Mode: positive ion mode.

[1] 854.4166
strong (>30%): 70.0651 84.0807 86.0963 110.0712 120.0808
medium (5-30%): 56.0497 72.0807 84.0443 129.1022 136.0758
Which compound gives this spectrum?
By mass alone: 110.0712 C5H8N3+, 86.0963 C5H12N+, 84.0807 C5H10N+, 84.0443 C4H6NO+, 72.0807 C4H10N+, 70.0651 C4H8N+, 56.0497 C3H6N+. Observed at 304 s.

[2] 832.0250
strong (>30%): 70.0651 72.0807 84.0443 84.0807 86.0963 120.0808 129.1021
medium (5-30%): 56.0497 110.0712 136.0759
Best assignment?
By mass alone: 110.0712 C5H8N3+, 86.0963 C5H12N+, 84.0807 C5H10N+, 84.0443 C4H6NO+, 72.0807 C4H10N+, 70.0651 C4H8N+, 56.0497 C3H6N+. Observed at 313 s.

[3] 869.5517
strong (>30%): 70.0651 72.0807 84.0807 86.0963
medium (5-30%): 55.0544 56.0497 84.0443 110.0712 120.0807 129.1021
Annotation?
By mass alone: 110.0712 C5H8N3+, 86.0963 C5H12N+, 84.0807 C5H10N+, 84.0443 C4H6NO+, 72.0807 C4H10N+, 70.0651 C4H8N+, 56.0497 C3H6N+, 55.0544 C4H7+. Observed at 308 s.

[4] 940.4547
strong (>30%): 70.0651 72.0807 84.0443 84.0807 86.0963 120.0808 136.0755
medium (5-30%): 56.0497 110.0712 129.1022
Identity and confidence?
By mass alone: 110.0712 C5H8N3+, 86.0963 C5H12N+, 84.0807 C5H10N+, 84.0443 C4H6NO+, 72.0807 C4H10N+, 70.0651 C4H8N+, 56.0497 C3H6N+. Observed at 318 s.

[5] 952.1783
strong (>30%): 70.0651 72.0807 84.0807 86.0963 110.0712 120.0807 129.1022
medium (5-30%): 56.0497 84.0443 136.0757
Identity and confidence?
By mass alone: 110.0712 C5H8N3+, 86.0963 C5H12N+, 84.0807 C5H10N+, 84.0443 C4H6NO+, 72.0807 C4H10N+, 70.0651 C4H8N+, 56.0497 C3H6N+. Observed at 313 s.

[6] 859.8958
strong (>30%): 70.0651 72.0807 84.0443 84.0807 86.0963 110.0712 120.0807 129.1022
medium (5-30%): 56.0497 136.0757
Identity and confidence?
By mass alone: 110.0712 C5H8N3+, 86.0963 C5H12N+, 84.0807 C5H10N+, 84.0443 C4H6NO+, 72.0807 C4H10N+, 70.0651 C4H8N+, 56.0497 C3H6N+. Observed at 311 s.

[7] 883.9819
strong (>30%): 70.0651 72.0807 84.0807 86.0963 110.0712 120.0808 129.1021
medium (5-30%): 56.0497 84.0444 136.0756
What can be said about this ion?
By mass alone: 110.0712 C5H8N3+, 86.0963 C5H12N+, 84.0807 C5H10N+, 84.0444 C4H6NO+, 72.0807 C4H10N+, 70.0651 C4H8N+, 56.0497 C3H6N+. Observed at 314 s.

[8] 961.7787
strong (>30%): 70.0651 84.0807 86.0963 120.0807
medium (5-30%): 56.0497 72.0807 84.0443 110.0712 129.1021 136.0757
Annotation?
By mass alone: 110.0712 C5H8N3+, 86.0963 C5H12N+, 84.0807 C5H10N+, 84.0443 C4H6NO+, 72.0807 C4H10N+, 70.0651 C4H8N+, 56.0497 C3H6N+. Observed at 314 s.

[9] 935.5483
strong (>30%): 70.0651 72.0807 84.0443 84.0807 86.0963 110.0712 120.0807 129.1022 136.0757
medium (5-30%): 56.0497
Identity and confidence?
By mass alone: 110.0712 C5H8N3+, 86.0963 C5H12N+, 84.0807 C5H10N+, 84.0443 C4H6NO+, 72.0807 C4H10N+, 70.0651 C4H8N+, 56.0497 C3H6N+. Observed at 312 s.

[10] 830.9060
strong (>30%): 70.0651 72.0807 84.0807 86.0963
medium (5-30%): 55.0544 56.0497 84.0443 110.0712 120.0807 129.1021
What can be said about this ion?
By mass alone: 110.0712 C5H8N3+, 86.0963 C5H12N+, 84.0807 C5H10N+, 84.0443 C4H6NO+, 72.0807 C4H10N+, 70.0651 C4H8N+, 56.0497 C3H6N+, 55.0544 C4H7+. Observed at 307 s.

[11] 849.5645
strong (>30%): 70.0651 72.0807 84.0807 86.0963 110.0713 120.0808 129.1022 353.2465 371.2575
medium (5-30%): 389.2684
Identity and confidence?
By mass alone: 110.0713 C5H8N3+, 86.0963 C5H12N+, 84.0807 C5H10N+, 72.0807 C4H10N+, 70.0651 C4H8N+. Observed at 318 s.

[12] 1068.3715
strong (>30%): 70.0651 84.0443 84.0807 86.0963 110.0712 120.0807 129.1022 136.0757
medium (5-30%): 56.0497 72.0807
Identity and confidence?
By mass alone: 110.0712 C5H8N3+, 86.0963 C5H12N+, 84.0807 C5H10N+, 84.0443 C4H6NO+, 72.0807 C4H10N+, 70.0651 C4H8N+, 56.0497 C3H6N+. Observed at 302 s.

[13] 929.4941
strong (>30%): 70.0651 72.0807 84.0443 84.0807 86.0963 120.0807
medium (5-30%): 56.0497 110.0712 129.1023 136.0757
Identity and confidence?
By mass alone: 110.0712 C5H8N3+, 86.0963 C5H12N+, 84.0807 C5H10N+, 84.0443 C4H6NO+, 72.0807 C4H10N+, 70.0651 C4H8N+, 56.0497 C3H6N+. Observed at 315 s.

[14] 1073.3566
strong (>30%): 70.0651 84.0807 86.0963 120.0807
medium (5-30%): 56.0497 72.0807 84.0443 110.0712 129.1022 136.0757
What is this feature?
By mass alone: 110.0712 C5H8N3+, 86.0963 C5H12N+, 84.0807 C5H10N+, 84.0443 C4H6NO+, 72.0807 C4H10N+, 70.0651 C4H8N+, 56.0497 C3H6N+. Observed at 317 s.

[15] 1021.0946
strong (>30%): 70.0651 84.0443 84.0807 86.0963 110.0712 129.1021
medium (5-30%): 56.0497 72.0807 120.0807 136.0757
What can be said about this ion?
By mass alone: 110.0712 C5H8N3+, 86.0963 C5H12N+, 84.0807 C5H10N+, 84.0443 C4H6NO+, 72.0807 C4H10N+, 70.0651 C4H8N+, 56.0497 C3H6N+. Observed at 302 s.

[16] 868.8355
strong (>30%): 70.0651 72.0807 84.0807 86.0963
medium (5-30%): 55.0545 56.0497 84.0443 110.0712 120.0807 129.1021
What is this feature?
By mass alone: 110.0712 C5H8N3+, 86.0963 C5H12N+, 84.0807 C5H10N+, 84.0443 C4H6NO+, 72.0807 C4H10N+, 70.0651 C4H8N+, 56.0497 C3H6N+, 55.0545 C4H7+. Observed at 309 s.

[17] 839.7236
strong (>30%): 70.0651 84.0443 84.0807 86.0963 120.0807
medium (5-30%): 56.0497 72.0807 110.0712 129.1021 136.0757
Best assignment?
By mass alone: 110.0712 C5H8N3+, 86.0963 C5H12N+, 84.0807 C5H10N+, 84.0443 C4H6NO+, 72.0807 C4H10N+, 70.0651 C4H8N+, 56.0497 C3H6N+. Observed at 316 s.

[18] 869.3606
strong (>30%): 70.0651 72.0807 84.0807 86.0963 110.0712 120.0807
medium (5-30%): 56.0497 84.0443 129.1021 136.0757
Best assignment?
By mass alone: 110.0712 C5H8N3+, 86.0963 C5H12N+, 84.0807 C5H10N+, 84.0443 C4H6NO+, 72.0807 C4H10N+, 70.0651 C4H8N+, 56.0497 C3H6N+. Observed at 302 s.

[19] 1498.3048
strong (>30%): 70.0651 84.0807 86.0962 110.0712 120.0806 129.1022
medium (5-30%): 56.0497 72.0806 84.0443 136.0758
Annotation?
By mass alone: 110.0712 C5H8N3+, 86.0962 C5H12N+, 84.0807 C5H10N+, 84.0443 C4H6NO+, 72.0806 C4H10N+, 70.0651 C4H8N+, 56.0497 C3H6N+. Observed at 305 s.

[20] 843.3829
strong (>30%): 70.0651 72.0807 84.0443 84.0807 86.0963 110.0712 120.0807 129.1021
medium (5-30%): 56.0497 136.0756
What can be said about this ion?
By mass alone: 110.0712 C5H8N3+, 86.0963 C5H12N+, 84.0807 C5H10N+, 84.0443 C4H6NO+, 72.0807 C4H10N+, 70.0651 C4H8N+, 56.0497 C3H6N+. Observed at 318 s.

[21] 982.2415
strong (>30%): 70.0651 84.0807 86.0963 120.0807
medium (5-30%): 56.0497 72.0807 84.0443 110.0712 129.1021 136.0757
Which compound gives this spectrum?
By mass alone: 110.0712 C5H8N3+, 86.0963 C5H12N+, 84.0807 C5H10N+, 84.0443 C4H6NO+, 72.0807 C4H10N+, 70.0651 C4H8N+, 56.0497 C3H6N+. Observed at 317 s.

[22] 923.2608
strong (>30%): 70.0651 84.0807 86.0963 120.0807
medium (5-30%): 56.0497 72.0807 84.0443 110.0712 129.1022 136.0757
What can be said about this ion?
By mass alone: 110.0712 C5H8N3+, 86.0963 C5H12N+, 84.0807 C5H10N+, 84.0443 C4H6NO+, 72.0807 C4H10N+, 70.0651 C4H8N+, 56.0497 C3H6N+. Observed at 313 s.

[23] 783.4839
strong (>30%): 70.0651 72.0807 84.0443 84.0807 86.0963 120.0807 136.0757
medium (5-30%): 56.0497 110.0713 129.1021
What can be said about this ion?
By mass alone: 110.0713 C5H8N3+, 86.0963 C5H12N+, 84.0807 C5H10N+, 84.0443 C4H6NO+, 72.0807 C4H10N+, 70.0651 C4H8N+, 56.0497 C3H6N+. Observed at 302 s.

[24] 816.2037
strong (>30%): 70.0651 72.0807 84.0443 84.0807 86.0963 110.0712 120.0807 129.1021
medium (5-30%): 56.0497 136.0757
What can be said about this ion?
By mass alone: 110.0712 C5H8N3+, 86.0963 C5H12N+, 84.0807 C5H10N+, 84.0443 C4H6NO+, 72.0807 C4H10N+, 70.0651 C4H8N+, 56.0497 C3H6N+. Observed at 303 s.

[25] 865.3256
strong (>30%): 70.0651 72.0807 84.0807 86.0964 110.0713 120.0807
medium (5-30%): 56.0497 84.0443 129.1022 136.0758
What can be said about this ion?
By mass alone: 110.0713 C5H8N3+, 86.0964 C5H12N+, 84.0807 C5H10N+, 84.0443 C4H6NO+, 72.0807 C4H10N+, 70.0651 C4H8N+, 56.0497 C3H6N+. Observed at 316 s.

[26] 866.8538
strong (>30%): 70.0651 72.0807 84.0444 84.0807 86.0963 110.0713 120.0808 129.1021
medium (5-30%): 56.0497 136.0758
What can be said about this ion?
By mass alone: 110.0713 C5H8N3+, 86.0963 C5H12N+, 84.0807 C5H10N+, 84.0444 C4H6NO+, 72.0807 C4H10N+, 70.0651 C4H8N+, 56.0497 C3H6N+. Observed at 310 s.

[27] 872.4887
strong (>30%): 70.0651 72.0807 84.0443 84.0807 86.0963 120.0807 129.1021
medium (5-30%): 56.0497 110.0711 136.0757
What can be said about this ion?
Tentative composition C47H66N7O9+. Another ion of the same compound would help confirm this. Observed at 314 s.
Peaks:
  110.0711 C5H8N3+
  86.0963 C5H12N+
  84.0807 C5H10N+
  84.0443 C4H6NO+
  72.0807 C4H10N+
  70.0651 C4H8N+
  56.0497 C3H6N+

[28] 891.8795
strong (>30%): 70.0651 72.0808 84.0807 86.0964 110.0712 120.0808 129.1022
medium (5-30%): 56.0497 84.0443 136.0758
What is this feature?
By mass alone: 110.0712 C5H8N3+, 86.0964 C5H12N+, 84.0807 C5H10N+, 84.0443 C4H6NO+, 72.0808 C4H10N+, 70.0651 C4H8N+, 56.0497 C3H6N+. Observed at 310 s.

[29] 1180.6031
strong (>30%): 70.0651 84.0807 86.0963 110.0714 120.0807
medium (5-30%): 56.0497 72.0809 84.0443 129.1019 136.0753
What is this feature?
By mass alone: 110.0714 C5H8N3+, 86.0963 C5H12N+, 84.0807 C5H10N+, 84.0443 C4H6NO+, 72.0809 C4H10N+, 70.0651 C4H8N+, 56.0497 C3H6N+. Observed at 307 s.

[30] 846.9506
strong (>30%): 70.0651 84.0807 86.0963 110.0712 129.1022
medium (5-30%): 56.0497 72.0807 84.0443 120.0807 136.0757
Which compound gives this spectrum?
By mass alone: 110.0712 C5H8N3+, 86.0963 C5H12N+, 84.0807 C5H10N+, 84.0443 C4H6NO+, 72.0807 C4H10N+, 70.0651 C4H8N+, 56.0497 C3H6N+. Observed at 316 s.

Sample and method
Sample origin: Mus musculus
MS platform: Q Exactive
Study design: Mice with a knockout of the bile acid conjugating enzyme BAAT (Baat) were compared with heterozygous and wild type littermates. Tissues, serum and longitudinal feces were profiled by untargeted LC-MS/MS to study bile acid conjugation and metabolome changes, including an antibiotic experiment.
Extract: 70% methanol
Material: liver
Data set: BAAT knockout mouse metabolome
Tags: Mouse, bile acid, BAAT
